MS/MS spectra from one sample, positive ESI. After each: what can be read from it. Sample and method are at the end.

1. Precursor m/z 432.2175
432.218:100[C22H35NNaO4S+ (precursor)] 169.026:82[C9H6NaO2+] 113.000:41 368.316:11 166.053:11[C5H12NO3S+] 119.086:6[C9H11+] 369.318:4
ID: Likely formula C22H35NO4S ([M+Na]+, ion C22H35NNaO4S+). Another ion of the same compound would help confirm this. Confidence 0.75. Retention time: 5.6 min.

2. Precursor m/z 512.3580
228.087:100[C10H14NO5+] 382.223:97[C20H32NO6+] 210.076:67[C10H12NO4+] 182.081:59[C9H12NO3+] 340.212:42[C18H30NO5+] 98.060:40[C5H8NO+] 256.263:39[C16H34NO+] 283.263:38[C18H35O2+] 200.091:32[C9H14NO4+] 383.225:27 238.144:27[C13H20NO3+] 200.131:23 270.097:23[C12H16NO6+] 81.070:16[C6H9+]
ID: Likely formula C28H49NO7 ([M+H]+, ion C28H50NO7+). A better scan would help confirm this. Confidence 0.72. Retention time: 5.7 min.

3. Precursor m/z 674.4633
267.122:100[C14H19O5+] 323.185:84[C18H27O5+] 415.175:36 527.300:29 163.112:27[C11H15O+] 471.238:27 433.186:18[C23H29O8+] 324.188:18 268.126:17 489.249:15[C27H37O8+] 219.174:13[C15H23O+ (*Cc1cc(C(C)(C)C)c(O)c(C(C)(C)C)c1)] 107.049:12[C7H7O+ hydroxybenzyl] 528.303:12 149.060:11[C9H9O2+]
ID: Likely CC(C)(C)c1cc(CCC(=O)OCC(CO)(CO)COC(=O)CCc2cc(C(C)(C)C)c(O)c(C(C)(C)C)c2)cc(C(C)(C)C)c1O (C39H60O8, [M+NH4]+). Confidence 0.75. Retention time: 5.6 min.
Structure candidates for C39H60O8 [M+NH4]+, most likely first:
  0.75 CC(C)(C)c1cc(CCC(=O)OCC(CO)(CO)COC(=O)CCc2cc(C(C)(C)C)c(O)c(C(C)(C)C)c2)cc(C(C)(C)C)c1O
  0.25 none of these

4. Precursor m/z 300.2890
300.289:100[C18H38NO2+ (precursor)] 283.267:73 95.087:43[C7H11+] 282.279:42[C18H36NO+] 109.101:25[C8H13+] 284.299:23 284.268:22 81.070:20[C6H9+] 97.101:20[C7H13+] 85.102:19[C6H13+] 83.086:13[C6H11+] 89.061:13 123.118:11 283.178:5
ID: The ion is C18H38NO2+. Confidence 1.00. Retention time: 5.5 min.

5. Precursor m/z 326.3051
326.305:100[C20H40NO2+ (precursor)] 309.284:35 95.086:33[C7H11+] 90.055:32[C3H8NO2+] 83.086:23[C6H11+] 279.232:22 308.294:20[C20H38NO+] 81.070:20[C6H9+] 109.101:19[C8H13+] 121.101:18[C9H13+] 97.101:17[C7H13+] 135.118:13 310.287:11 85.101:10[C6H13+]
ID: The ion is C20H40NO2+. Confidence 1.00. Retention time: 5.6 min.

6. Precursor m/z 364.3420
89.060:100 151.097:85[C6H15O4+] 133.086:31 85.101:20[C6H13+] 347.316:18[C20H43O4+] 179.143:13[C12H19O+] 107.072:7 123.082:7 152.102:7 163.114:7 180.149:5 83.086:5[C6H11+] 325.277:5 95.086:5[C7H11+]
ID: [M+NH4]+ of C20H42O4; a weak lead is 2-[2-(2-tetradecoxyethoxy)ethoxy]ethanol, CCCCCCCCCCCCCCOCCOCCOCCO or something close to it. Confidence 0.59. Retention time: 5.7 min.
Structure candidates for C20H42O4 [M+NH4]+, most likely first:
  0.59 2-[2-(2-tetradecoxyethoxy)ethoxy]ethanol, CCCCCCCCCCCCCCOCCOCCOCCO
  0.41 none of these

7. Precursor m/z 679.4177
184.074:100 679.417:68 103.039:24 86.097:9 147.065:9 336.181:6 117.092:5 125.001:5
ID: Small ions: 103.039 C4H7O3+, 86.097 C5H12N+. No confident formula. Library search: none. Retention time: 5.6 min.

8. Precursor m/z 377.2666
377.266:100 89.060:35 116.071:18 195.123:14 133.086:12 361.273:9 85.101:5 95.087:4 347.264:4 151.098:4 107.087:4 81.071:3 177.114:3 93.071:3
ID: The ion is C21H38NaO4+. Another ion of the same compound would help confirm this. Retention time: 5.6 min.

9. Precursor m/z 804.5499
146.982:100[C2H5NaO4P+] 621.485:41 86.097:40[C5H12N+] 745.478:22[C41H71NaO8P+] 622.489:20 804.552:17[C44H80NNaO8P+ (precursor)] 81.070:14[C6H9+] 746.482:12[C41H72NaO8P+•] 95.086:11[C7H11+] 599.503:8 109.101:5[C8H13+]
ID: A weak lead: PC 36:4, C44H80NO8P, [M+Na]+. Confidence 0.60. Retention time: 5.6 min.

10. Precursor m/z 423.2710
169.026:100 389.266:55 313.273:44[C19H37O3+] 113.000:35 390.270:17 405.260:14[C22H38NaO5+] 207.099:8[C10H16NaO3+] 250.144:7 95.086:6[C7H11+] 85.101:5[C6H13+] 406.264:5 109.101:4[C8H13+]
ID: Best ion formula, uncertain: C22H40NaO6+. Another ion of the same compound would help confirm this. Confidence 0.54. Retention time: 5.5 min.

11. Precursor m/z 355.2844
81.070:100[C6H9+] 95.086:95[C7H11+] 263.237:67[C18H31O+] 109.101:66[C8H13+] 245.226:65[C18H29+] 337.273:48[C21H37O3+] 121.101:41[C9H13+] 123.117:36[C9H15+] 83.086:34[C6H11+] 161.133:28[C12H17+] 107.086:27[C8H11+] 133.101:26[C10H13+] 93.070:24[C7H9+] 97.101:24[C7H13+]
ID: Likely formula C21H38O4 ([M+H]+, ion C21H39O4+). Confidence 0.96. Retention time: 5.5 min.

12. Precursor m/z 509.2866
315.229:100[C19H32NaO2+] 89.060:87 133.086:55 217.047:42[C10H10NaO4+] 283.175:40 316.233:24 177.112:20 465.387:15 85.101:13[C6H13+] 248.128:12 465.307:9 266.139:9 95.086:9[C7H11+] 81.070:7[C6H9+]
ID: Likely formula C29H42O6 ([M+Na]+, ion C29H42NaO6+). Confidence 0.81. Retention time: 5.7 min.

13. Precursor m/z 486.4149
486.415:100[C28H56NO5+ (precursor)] 230.175:93[C12H24NO3+] 300.289:66[C18H38NO2+] 282.279:46[C18H36NO+] 120.081:33[C8H10N+] 198.149:16[C11H20NO2+] 301.292:16 231.179:14 283.283:11 95.086:9[C7H11+] 121.084:9 270.279:9[C17H36NO+] 109.101:9[C8H13+] 81.070:8[C6H9+]
ID: A weak lead: Cer 28:1;O4, C28H55NO5, [M+H]+. Confidence 0.53. Retention time: 5.5 min.

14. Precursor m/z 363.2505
363.251:100[C20H36NaO4+ (precursor)] 179.143:17[C12H19O+] 333.241:7[C19H34NaO3+] 123.080:5[C8H11O+] 89.060:5 151.097:4[C6H15O4+] 263.201:4[C17H27O2+] 81.070:4[C6H9+] 95.086:3[C7H11+] 109.101:3[C8H13+] 180.149:3 107.087:2 121.103:2 177.130:2
ID: Best ion formula, uncertain: C20H36NaO4+. Confidence 0.57. Retention time: 5.6 min.

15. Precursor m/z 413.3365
228.123:100[C11H18NO4+] 119.086:91[C9H11+] 210.113:68[C11H16NO3+] 182.118:35[C10H16NO2+] 136.112:30[C9H14N+] 266.179:20 155.107:19[C9H15O2+] 164.107:18[C10H14NO+] 229.127:13 168.102:13[C9H14NO2+] 109.101:13[C8H13+] 200.128:11[C10H18NO3+] 150.059:11 95.086:10[C7H11+]
ID: Best ion formula, uncertain: C23H45N2O4+. Confidence 0.78. Retention time: 5.7 min.

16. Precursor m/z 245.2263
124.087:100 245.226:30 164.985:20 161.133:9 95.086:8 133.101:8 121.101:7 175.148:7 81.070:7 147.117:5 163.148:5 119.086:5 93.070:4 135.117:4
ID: The ion is C18H29+. Some main peaks are unassigned, so the spectrum may be mixed. Retention time: 5.5 min.

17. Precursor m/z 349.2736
151.097:100 89.060:86 349.274:41[C22H37O3+ (precursor)] 317.247:39[C21H33O2+] 165.127:38[C11H17O+] 133.086:17 85.101:17[C6H13+] 109.065:15[C7H9O+] 318.251:11 81.070:7[C6H9+] 333.301:7 95.085:6[C7H11+] 119.086:6[C9H11+] 166.131:5
ID: Likely formula C22H36O3 ([M+H]+, ion C22H37O3+). Confidence 0.78. Retention time: 5.6 min.

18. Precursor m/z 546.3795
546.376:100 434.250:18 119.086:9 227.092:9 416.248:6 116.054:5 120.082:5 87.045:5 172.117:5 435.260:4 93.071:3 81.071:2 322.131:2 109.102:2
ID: Best ion formula, uncertain: C32H52NO6+. A better scan would help confirm this. Retention time: 5.7 min.

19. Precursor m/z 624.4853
277.216:100[C18H29O2+] 295.226:61[C18H31O3+] 95.086:34[C7H11+] 81.070:32[C6H9+] 293.211:29[C18H29O3+] 151.112:27[C10H15O+] 93.070:25[C7H9+] 109.101:23[C8H13+] 279.232:23[C18H31O2+] 121.101:22[C9H13+] 278.219:20 107.086:17[C8H11+] 135.117:17[C10H15+] 133.101:15[C10H13+]
ID: Best ion formula, uncertain: C36H66NO7+. Confidence 0.61. Retention time: 5.7 min.

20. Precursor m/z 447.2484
447.248:100[C20H41NaO7P+ (precursor)] 136.076:42 134.982:40[CH5NaO4P+] 182.081:33 313.273:29[C19H37O3+] 165.055:27[C9H9O3+] 177.055:11[C10H9O3+] 169.026:10 337.273:8[C19H38NaO3+] 209.019:8[C4H11NaO6P+] 95.086:7[C7H11+] 314.276:7 137.079:6 353.266:6[C19H38NaO4+]
ID: Likely formula C20H41O7P ([M+Na]+, ion C20H41NaO7P+). Confidence 0.77. Retention time: 5.5 min.
Structure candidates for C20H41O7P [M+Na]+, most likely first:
  0.44 CCCCCCCCCCCCCCCC(=O)OCC(O)COP(=O)(O)OC
  0.03 CCCCCCCCCCCCCCCC(=O)OC(CO)COP(=O)(O)OC (in silico)
  0.53 none of these

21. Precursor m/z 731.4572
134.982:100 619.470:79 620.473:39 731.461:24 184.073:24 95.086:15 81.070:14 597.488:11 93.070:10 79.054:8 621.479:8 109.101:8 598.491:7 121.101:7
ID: Small ions: 121.101 C9H13+, 109.101 C8H13+, 95.086 C7H11+, 93.070 C7H9+, 81.070 C6H9+, 79.054 C6H7+. No confident formula. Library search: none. Retention time: 5.7 min.

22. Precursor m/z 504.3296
211.094:100[C9H16NaO4+] 504.330:95[C27H47NNaO6+ (precursor)] 225.110:58[C10H18NaO4+] 95.086:26[C7H11+] 81.070:21[C6H9+] 212.097:20 226.114:15 444.309:13[C25H43NNaO4+] 109.101:12[C8H13+] 254.139:10[C13H20NO4+] 315.229:9[C19H32NaO2+] 89.061:8 236.128:8[C13H18NO3+] 177.055:8[C10H9O3+]
ID: Best ion formula, uncertain: C27H47NNaO6+. A better scan would help confirm this. Confidence 0.79. Retention time: 5.7 min.

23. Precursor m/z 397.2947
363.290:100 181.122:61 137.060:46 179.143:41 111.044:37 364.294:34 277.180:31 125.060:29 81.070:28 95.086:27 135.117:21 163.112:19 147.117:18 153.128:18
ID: Candidate ion formulas, none certain: C23H41O5+ 0.52. If right, neutral C23H40O5, [M+H]+. Assuming C23H41O5+: peaks explained: 181.122 C11H17O2+, 179.143 C12H19O+, 163.112 C11H15O+, 153.128 C10H17O+, 147.117 C11H15+, 137.060 C8H9O2+, 135.117 C10H15+, 125.060 C7H9O2+, 111.044 C6H7O2+, 95.086 C7H11+, 81.070 C6H9+. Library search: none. Retention time: 5.6 min.

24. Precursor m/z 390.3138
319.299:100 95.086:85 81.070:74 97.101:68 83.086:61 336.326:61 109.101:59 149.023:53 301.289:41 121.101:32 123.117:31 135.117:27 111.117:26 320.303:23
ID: Small ions: 135.117 C10H15+, 123.117 C9H15+, 121.101 C9H13+, 111.117 C8H15+, 109.101 C8H13+, 97.101 C7H13+, 95.086 C7H11+, 83.086 C6H11+, 81.070 C6H9+. No confident formula. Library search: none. Retention time: 5.6 min.

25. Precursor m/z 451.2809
339.290:100[C21H39O3+] 169.026:44[C4H10O5P+] 113.000:29[CH6O4P+] 340.293:29 95.086:15[C7H11+] 83.086:15[C6H11+] 81.070:13[C6H9+] 97.101:11[C7H13+] 121.101:11[C9H13+] 109.101:9[C8H13+] 135.117:8[C10H15+] 334.310:7 93.070:6[C7H9+] 107.086:5[C8H11+]
ID: [M+H]+ of C22H43O7P; a weak lead is CCCCCCCCC=CCCCCCCCC(=O)OCC(O)COP(=O)(O)OC or something close to it. Confidence 0.63. Retention time: 5.6 min.
Structure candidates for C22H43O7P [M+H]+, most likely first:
  0.63 CCCCCCCCC=CCCCCCCCC(=O)OCC(O)COP(=O)(O)OC
  0.08 CCCCCCCCC=CCCCCCCCC(=O)OC(CO)COP(=O)(O)OC
  0.29 none of these

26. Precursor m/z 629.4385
629.439:100[C36H62NaO7+ (precursor)] 317.209:94[C18H30NaO3+] 335.219:49[C18H32NaO4+] 318.212:21 353.230:15[C18H34NaO5+] 319.223:10[C18H32NaO3+] 336.222:8 195.099:7[C9H16NaO3+] 613.443:4
ID: Likely formula C36H62O7 ([M+Na]+, ion C36H62NaO7+). Likely class: Fatty Acyls. Confidence 0.87. Retention time: 5.7 min.

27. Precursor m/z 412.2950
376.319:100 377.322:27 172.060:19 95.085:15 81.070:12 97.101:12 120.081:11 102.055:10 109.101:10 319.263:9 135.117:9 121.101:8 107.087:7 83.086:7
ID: Losses from the precursor: HCl to 376.319. Small ions: 135.117 C10H15+, 121.101 C9H13+, 120.081 C8H10N+, 109.101 C8H13+, 102.055 C4H8NO2+, 97.101 C7H13+, 95.085 C7H11+, 83.086 C6H11+, 81.070 C6H9+. No confident formula. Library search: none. Retention time: 5.6 min.

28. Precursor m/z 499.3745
254.139:100[C13H20NO4+] 236.128:72[C13H18NO3+] 190.123:24[C12H16NO+] 208.133:19[C12H18NO2+] 310.201:19[C17H28NO4+] 335.219:17[C15H31N2O6+] 499.368:17 255.142:15 95.086:13[C7H11+] 237.131:13 81.070:11[C6H9+] 163.112:11[C11H15O+] 277.216:9[C18H29O2+] 181.122:9[C11H17O2+]
ID: Best ion formula, uncertain: C27H51N2O6+. Confidence 0.61. Retention time: 5.7 min.

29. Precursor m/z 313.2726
313.273:100[C19H37O3+ (precursor)] 95.086:33[C7H11+] 81.070:25[C6H9+] 109.101:21[C8H13+] 83.086:19[C6H11+] 85.101:18[C6H13+] 97.101:15[C7H13+] 76.076:9 123.117:8[C9H15+] 111.117:8[C8H15+] 107.086:7[C8H11+] 121.101:7[C9H13+] 280.226:7 93.070:6[C7H9+]
ID: A weak lead: MG 16:0, C19H38O4, [M+H-H2O]+. Confidence 0.51. Retention time: 5.6 min.

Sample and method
Organism: Zea mays with Bacillus subtilis
MS platform: Q-Exactive
Preparation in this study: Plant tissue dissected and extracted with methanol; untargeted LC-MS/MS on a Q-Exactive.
Material: corn plant tissue
Extract: methanol
Treatment: Bacillus subtilis inoculation
Data set: Corn-Bacillus Interaction V
Repository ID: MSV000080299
